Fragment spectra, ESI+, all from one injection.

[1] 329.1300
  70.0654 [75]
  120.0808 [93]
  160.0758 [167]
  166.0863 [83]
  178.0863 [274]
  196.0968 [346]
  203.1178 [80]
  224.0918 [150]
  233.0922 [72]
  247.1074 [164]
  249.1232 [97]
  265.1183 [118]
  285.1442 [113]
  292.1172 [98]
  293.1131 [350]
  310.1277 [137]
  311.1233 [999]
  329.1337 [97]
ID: By mass alone: 120.0808 C8H10N+, 70.0654 C4H8N+. No confident formula. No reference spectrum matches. Observed at 35 s.

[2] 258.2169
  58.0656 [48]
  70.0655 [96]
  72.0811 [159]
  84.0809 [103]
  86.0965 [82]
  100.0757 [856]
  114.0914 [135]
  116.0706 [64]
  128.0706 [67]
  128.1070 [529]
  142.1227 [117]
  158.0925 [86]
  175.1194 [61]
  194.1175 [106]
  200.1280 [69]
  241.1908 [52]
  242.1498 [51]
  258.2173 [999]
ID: Likely formula C13H27N3O2 ([M+H]+, ion C13H28N3O2+). Observed at 35 s.
Peak formulas, by exact mass: 258.2173 precursor; 241.1908 C13H25N2O2+ (loss of NH3); 158.0925 C6H12N3O2+ (loss of C7H16); 142.1227 C8H16NO+ (loss of C5H12N2O); 128.1070 C7H14NO+ (loss of C6H14N2O); 128.0706 C6H10NO2+ (loss of C7H18N2); 116.0706 C5H10NO2+ (loss of C8H18N2); 114.0914 C6H12NO+ (loss of C7H16N2O); 100.0757 C5H10NO+ (loss of C8H18N2O); 86.0965 C5H12N+ (loss of C8H16N2O2); 84.0809 C5H10N+ (loss of C8H18N2O2); 72.0811 C4H10N+ (loss of C9H18N2O2); 70.0655 C4H8N+ (loss of C9H20N2O2); 58.0656 C3H8N+
Possible structures for C13H27N3O2 [M+H]+ (probability): CCCC(=O)NCCCCNCCCNC(C)=O (in silico), p=12%; CCCC(=O)NCCCNCCCCNC(C)=O (in silico), p=7%; not listed, p=81%

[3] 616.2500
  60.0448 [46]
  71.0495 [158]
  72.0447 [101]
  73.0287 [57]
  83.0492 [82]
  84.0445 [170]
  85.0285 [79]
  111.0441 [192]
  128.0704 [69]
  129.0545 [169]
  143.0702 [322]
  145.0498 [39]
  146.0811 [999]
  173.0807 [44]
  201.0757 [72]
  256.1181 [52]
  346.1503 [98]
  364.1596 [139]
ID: By mass alone: 146.0811 C6H12NO3+, 85.0285 C4H5O2+, 84.0445 C4H6NO+, 73.0287 C3H5O2+, 72.0447 C3H6NO+, 71.0495 C4H7O+. Commonly read as 84.0445 (glutamate or glutamine fragment), though other structures fit. No confident formula. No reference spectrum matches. Observed at 36 s.

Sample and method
Source: Homo sapiens
MS platform: Q Exactive
Study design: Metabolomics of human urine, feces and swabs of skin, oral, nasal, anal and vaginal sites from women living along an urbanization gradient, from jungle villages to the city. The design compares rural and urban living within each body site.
Clinical group: healthy
Extract: ethanol-water (9:1)
Material: feces
Method: C18 positive ESI, Q Exactive
Project: Amerindians UrbanizationGradient
